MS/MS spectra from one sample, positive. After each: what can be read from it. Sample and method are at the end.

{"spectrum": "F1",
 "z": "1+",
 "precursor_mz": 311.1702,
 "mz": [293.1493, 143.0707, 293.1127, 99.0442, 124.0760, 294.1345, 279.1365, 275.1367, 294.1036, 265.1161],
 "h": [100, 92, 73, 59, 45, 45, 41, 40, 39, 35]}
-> By mass alone: 124.0760 C7H10NO+, 99.0442 C5H7O2+. Elutes at 3.2 min.

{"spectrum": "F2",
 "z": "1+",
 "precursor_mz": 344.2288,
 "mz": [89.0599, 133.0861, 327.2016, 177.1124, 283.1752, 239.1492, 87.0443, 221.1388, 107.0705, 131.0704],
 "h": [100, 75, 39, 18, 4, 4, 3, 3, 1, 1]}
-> By mass alone: 133.0861 C6H13O3+, 89.0599 C4H9O2+. Commonly read as 133.0861 (polyethylene glycol unit), 89.0599 (polyethylene glycol unit), though other structures fit. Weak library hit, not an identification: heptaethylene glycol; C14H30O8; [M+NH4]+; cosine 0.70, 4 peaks. Elutes at 3.2 min.

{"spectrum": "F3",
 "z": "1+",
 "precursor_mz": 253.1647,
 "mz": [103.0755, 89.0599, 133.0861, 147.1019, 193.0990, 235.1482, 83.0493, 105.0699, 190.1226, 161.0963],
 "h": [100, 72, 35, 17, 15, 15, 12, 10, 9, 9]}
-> By mass alone: 147.1019 C7H15O3+, 133.0861 C6H13O3+, 103.0755 C5H11O2+, 89.0599 C4H9O2+. Commonly read as 133.0861 (polyethylene glycol unit), 89.0599 (polyethylene glycol unit), though other structures fit. Elutes at 3.3 min.

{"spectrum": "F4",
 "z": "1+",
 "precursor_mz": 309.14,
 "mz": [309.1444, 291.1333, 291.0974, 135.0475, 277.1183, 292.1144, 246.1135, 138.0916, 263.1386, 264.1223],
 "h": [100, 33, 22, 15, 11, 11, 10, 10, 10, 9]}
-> By mass alone: 138.0916 C8H12NO+. Elutes at 3.2 min.

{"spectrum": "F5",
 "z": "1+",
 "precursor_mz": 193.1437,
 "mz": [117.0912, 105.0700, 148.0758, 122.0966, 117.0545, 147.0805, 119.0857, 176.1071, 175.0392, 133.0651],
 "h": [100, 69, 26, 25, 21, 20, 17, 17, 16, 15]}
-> By mass alone: 122.0966 C8H12N+, 117.0912 C6H13O2+. Elutes at 3.3 min.

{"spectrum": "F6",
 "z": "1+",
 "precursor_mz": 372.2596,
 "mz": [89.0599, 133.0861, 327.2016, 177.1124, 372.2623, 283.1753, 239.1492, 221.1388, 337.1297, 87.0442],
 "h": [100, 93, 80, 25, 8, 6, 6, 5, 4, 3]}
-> By mass alone: 133.0861 C6H13O3+, 89.0599 C4H9O2+. Commonly read as 133.0861 (polyethylene glycol unit), 89.0599 (polyethylene glycol unit), though other structures fit. Elutes at 3.2 min.

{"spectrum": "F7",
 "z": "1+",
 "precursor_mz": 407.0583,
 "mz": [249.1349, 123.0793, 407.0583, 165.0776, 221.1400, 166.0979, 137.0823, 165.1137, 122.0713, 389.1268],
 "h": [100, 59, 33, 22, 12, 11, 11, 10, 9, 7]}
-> By mass alone: 166.0979 C8H12N3O+, 165.1137 C8H13N4+, 137.0823 C6H9N4+, 122.0713 C6H8N3+. Elutes at 3.2 min.

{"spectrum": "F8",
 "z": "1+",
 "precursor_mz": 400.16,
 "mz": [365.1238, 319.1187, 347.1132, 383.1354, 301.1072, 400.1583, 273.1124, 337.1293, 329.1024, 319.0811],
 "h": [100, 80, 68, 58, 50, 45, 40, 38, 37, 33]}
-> No confident match or formula. Elutes at 3.2 min.

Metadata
Source given for the study: environmental samples
MS platform: Q Exactive
Sample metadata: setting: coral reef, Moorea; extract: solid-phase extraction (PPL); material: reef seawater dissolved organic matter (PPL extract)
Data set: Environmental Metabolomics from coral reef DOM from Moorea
